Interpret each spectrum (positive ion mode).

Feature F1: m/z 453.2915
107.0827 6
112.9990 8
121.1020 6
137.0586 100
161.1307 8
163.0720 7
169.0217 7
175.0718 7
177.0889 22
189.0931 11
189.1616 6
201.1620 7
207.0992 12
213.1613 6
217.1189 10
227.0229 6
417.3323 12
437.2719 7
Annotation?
Tentative composition C22H42N2NaO6+. This ion alone may not settle the call. RT = 7.2 min.
Peaks: 121.1020 C9H13+ | 169.0217 C4H6N2NaO4+ | 189.0931 C12H13O2+

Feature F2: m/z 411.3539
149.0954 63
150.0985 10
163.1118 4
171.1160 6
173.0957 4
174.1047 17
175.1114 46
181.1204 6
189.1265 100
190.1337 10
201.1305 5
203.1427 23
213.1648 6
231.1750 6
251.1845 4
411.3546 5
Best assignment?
A weak lead: FA 18:1 amide of lysine, C24H46N2O3, [M+H]+. A better scan would help confirm this. RT = 5.7 min.
Peaks: 149.0954 C10H13O+ | 163.1118 C11H15O+ | 171.1160 C13H15+ | 173.0957 C12H13O+ | 175.1114 C12H15O+ | 181.1204 C11H17O2+ | 189.1265 C13H17O+ | 203.1427 C14H19O+ | 213.1648 C16H21+ | 411.3546 precursor

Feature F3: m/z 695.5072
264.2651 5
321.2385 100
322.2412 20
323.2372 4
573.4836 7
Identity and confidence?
Tentative composition C40H71O9+. This ion alone may not settle the call. RT = 13.4 min.
Peaks: 321.2385 C20H33O3+ | 323.2372 C23H31O+ | 573.4836 C37H65O4+

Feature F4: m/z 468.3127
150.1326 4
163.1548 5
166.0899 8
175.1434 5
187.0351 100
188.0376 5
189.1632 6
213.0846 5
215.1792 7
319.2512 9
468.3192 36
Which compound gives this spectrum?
A weak lead: FA 18:1 amide of tyrosine, C27H43NO4, [M+Na]+. This ion alone may not settle the call. RT = 10.0 min.
Peaks: 187.0351 C9H8NaO3+

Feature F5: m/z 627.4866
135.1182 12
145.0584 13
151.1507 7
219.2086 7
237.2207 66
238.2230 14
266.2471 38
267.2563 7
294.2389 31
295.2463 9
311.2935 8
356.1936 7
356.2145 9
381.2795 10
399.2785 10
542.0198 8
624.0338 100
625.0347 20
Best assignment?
Tentative composition C35H67N2O7+. Some main peaks are unassigned, so the spectrum may be mixed. RT = 13.4 min

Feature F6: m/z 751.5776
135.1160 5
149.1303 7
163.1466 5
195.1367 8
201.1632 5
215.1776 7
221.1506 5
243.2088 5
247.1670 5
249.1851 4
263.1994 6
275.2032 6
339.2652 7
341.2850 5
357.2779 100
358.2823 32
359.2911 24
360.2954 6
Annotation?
Tentative composition C48H79O6+. Likely class: Steroids and steroid derivatives. RT = 13.4 min.
Peaks: 135.1160 C10H15+ | 163.1466 C12H19+ | 195.1367 C12H19O2+ | 201.1632 C15H21+ | 215.1776 C16H23+ | 243.2088 C18H27+ | 247.1670 C16H23O2+ | 249.1851 C16H25O2+ | 263.1994 C17H27O2+ | 275.2032 C18H27O2+ | 339.2652 C24H35O+ | 341.2850 C24H37O+ | 357.2779 C24H37O2+ | 359.2911 C24H39O2+

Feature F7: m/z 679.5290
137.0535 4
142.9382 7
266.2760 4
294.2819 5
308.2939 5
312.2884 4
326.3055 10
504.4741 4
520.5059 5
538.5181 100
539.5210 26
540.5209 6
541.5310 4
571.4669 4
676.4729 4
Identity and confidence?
Reads as inorganic or metal-containing ion. RT = 11.6 min

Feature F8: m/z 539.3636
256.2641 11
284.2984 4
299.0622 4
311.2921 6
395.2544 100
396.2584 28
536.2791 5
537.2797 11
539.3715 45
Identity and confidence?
C32H52NaO5+; most likely C32H52O5 as [M+Na]+. No structure assigned. RT = 10.2 min.
Peaks: 311.2921 C20H39O2+ | 395.2544 C24H36NaO3+ | 539.3715 precursor
Chance of each structure for C32H52O5 [M+Na]+: 0.15 CCCCCCCC(=O)OC1CCC2(C)C(CCC3C2CC(=O)C2(C)C(C(C)CCC(=O)O)CCC32)C1 (in silico) | 0.85 not listed

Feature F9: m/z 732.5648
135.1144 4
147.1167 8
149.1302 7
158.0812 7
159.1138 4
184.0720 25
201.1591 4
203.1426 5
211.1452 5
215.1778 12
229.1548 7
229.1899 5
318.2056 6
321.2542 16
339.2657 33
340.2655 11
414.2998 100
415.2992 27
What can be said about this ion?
A weak lead: HexCer 34:1;O4, C40H77NO10, [M+H]+. A better scan would help confirm this. RT = 12.0 min.
Peaks: 147.1167 C11H15+ | 158.0812 C7H12NO3+ | 203.1426 C14H19O+ | 215.1778 C16H23+ | 318.2056 C19H28NO3+ | 321.2542 C24H33+ | 339.2657 C24H35O+ | 340.2655 C23H34NO+

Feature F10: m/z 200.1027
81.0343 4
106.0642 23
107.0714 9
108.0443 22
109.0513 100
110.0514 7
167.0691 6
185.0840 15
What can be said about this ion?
Tentative composition C8H14N3O3+. A better scan would help confirm this. RT = 3.7 min.
Peaks: 81.0343 C5H5O+ | 106.0642 C7H8N+ (CH6N2O3 lost) | 107.0714 C4H11O3+ (C4H3N3 lost) | 108.0443 C6H6NO+ (C2H8N2O2 lost)

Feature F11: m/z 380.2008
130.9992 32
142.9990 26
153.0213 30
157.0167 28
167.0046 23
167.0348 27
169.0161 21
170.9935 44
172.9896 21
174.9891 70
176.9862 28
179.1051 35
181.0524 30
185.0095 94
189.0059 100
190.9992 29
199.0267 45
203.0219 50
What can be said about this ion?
Reads as metal adduct ion. RT = 10.2 min

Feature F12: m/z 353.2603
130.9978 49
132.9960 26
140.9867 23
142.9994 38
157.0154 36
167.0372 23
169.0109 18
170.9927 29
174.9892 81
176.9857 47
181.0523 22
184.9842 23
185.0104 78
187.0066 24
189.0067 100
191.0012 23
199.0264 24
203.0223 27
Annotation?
Tentative composition C23H38K+. This ion alone may not settle the call. Some main peaks are unassigned, so the spectrum may be mixed. RT = 8.7 min

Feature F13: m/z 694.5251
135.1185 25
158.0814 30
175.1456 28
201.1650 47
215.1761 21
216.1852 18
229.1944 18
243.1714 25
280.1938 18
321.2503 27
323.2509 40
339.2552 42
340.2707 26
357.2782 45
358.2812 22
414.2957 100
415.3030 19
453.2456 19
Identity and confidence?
Tentative composition C40H72NO8+. This ion alone may not settle the call. RT = 13.3 min.
Peaks: 135.1185 C10H15+ | 158.0814 C7H12NO3+ | 201.1650 C15H21+ | 229.1944 C17H25+ | 243.1714 C17H23O+ | 280.1938 C16H26NO3+ | 357.2782 C24H37O2+ | 415.3030 C23H43O6+ | 453.2456 C24H37O8+

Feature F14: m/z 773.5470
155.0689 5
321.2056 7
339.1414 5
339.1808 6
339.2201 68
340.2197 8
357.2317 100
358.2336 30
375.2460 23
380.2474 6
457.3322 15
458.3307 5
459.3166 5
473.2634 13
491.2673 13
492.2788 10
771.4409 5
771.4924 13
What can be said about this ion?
Tentative composition C46H74N2NaO6+. This ion alone may not settle the call. RT = 7.2 min.
Peaks: 339.1414 C24H19O2+ | 492.2788 C30H38NO5+

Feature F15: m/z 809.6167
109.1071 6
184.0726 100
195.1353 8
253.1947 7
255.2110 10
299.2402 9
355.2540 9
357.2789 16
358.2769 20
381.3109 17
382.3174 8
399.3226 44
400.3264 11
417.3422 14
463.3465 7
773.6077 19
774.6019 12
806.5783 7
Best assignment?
Tentative composition C46H86N2O7P+. RT = 10.7 min.
Peaks: 184.0726 C5H15NO4P+ | 195.1353 C7H19N2O4+ | 255.2110 C19H27+ | 299.2402 C21H31O+ | 357.2789 C24H37O2+ | 358.2769 C23H36NO2+

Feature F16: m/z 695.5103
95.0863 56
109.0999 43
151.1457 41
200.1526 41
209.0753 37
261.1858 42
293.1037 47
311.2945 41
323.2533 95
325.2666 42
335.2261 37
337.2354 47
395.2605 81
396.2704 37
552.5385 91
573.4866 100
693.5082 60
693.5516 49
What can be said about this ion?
Tentative composition C40H71O9+. This ion alone may not settle the call. RT = 12.7 min

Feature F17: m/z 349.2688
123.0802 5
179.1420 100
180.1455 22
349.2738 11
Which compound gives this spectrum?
[M+H]+ of C22H36O3; a weak lead is 12,15-Epoxy-13,14-dimethyleicosa-10,12,14-trienoic acid, CCCCCc1oc(C=CCCCCCCCCC(=O)O)c(C)c1C or something close to it. RT = 9.3 min.
Peaks: 123.0802 C8H11O+ | 179.1420 C12H19O+ | 349.2738 precursor
Chance of each structure for C22H36O3 [M+H]+: 0.40 12,15-Epoxy-13,14-dimethyleicosa-10,12,14-trienoic acid, CCCCCc1oc(C=CCCCCCCCCC(=O)O)c(C)c1C | 0.04 10-(4-octylfuran-3-yl)dec-8-enoic acid, CCCCCCCCc1cocc1CC=CCCCCCCC(=O)O | 0.56 not listed

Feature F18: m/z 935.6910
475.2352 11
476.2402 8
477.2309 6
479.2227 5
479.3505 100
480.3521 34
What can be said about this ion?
Tentative composition C46H101N2O12P2+. This ion alone may not settle the call. RT = 8.7 min

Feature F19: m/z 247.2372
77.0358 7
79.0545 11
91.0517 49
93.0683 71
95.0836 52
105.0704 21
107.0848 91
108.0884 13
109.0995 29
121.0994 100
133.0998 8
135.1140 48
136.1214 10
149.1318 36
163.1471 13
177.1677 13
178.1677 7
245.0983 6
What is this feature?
Tentative composition C16H32Na+. RT = 7.1 min

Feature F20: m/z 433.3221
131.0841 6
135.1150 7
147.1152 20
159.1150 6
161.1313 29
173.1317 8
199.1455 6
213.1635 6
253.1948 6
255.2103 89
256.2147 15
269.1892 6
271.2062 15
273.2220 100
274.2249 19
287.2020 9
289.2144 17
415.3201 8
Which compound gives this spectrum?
Tentative composition C27H43O4+. The selected precursor is its M+2 isotope peak. RT = 6.8 min

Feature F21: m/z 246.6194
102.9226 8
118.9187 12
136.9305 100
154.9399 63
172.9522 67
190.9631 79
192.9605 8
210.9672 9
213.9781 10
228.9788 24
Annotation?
Reads as inorganic or metal-containing ion. RT = 5.6 min

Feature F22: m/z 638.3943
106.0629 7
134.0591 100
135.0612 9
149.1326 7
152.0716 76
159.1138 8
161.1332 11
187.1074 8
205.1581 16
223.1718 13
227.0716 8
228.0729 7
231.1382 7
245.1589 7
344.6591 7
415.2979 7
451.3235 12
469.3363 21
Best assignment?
Tentative composition C30H52N7O8+. The call may need more than this one scan. RT = 5.1 min.
Peaks: 134.0591 C8H8NO+ | 149.1326 C11H17+ | 152.0716 C8H10NO2+ | 159.1138 C7H15N2O2+ | 161.1332 C12H17+ | 187.1074 C8H15N2O3+ | 205.1581 C14H21O+ | 223.1718 C14H23O2+ | 231.1382 C15H19O2+ | 245.1589 C10H21N4O3+

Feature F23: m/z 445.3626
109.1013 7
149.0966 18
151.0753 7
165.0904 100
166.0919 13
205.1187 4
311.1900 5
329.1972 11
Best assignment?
Tentative composition C29H49O3+. Likely class: Prenol lipids. RT = 8.1 min.
Peaks: 109.1013 C8H13+ | 149.0966 C10H13O+ | 151.0753 C9H11O2+ | 165.0904 C10H13O2+
Chance of each structure for C29H48O3 [M+H]+: 0.30 Cc1c(C)c2c(c(C)c1O)CC(=O)C(C)(CCCC(C)CCCC(C)CCCC(C)C)O2 | 0.08 Cc1c(C)c2c(c(C=O)c1O)CCC(C)(CCCC(C)CCCC(C)CCCC(C)C)O2 | 0.07 CC(=CCc1c(C)c(O)c(C)c(C)c1O)C(=O)CCC(C)CCCC(C)CCCC(C)C | 0.55 not listed

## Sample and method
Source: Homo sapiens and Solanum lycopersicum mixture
Acquired on: maXis
Material: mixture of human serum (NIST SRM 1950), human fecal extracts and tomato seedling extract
Extract: 70/30 methanol/water, SPE Oasis HLB
Serum percent: 0
Data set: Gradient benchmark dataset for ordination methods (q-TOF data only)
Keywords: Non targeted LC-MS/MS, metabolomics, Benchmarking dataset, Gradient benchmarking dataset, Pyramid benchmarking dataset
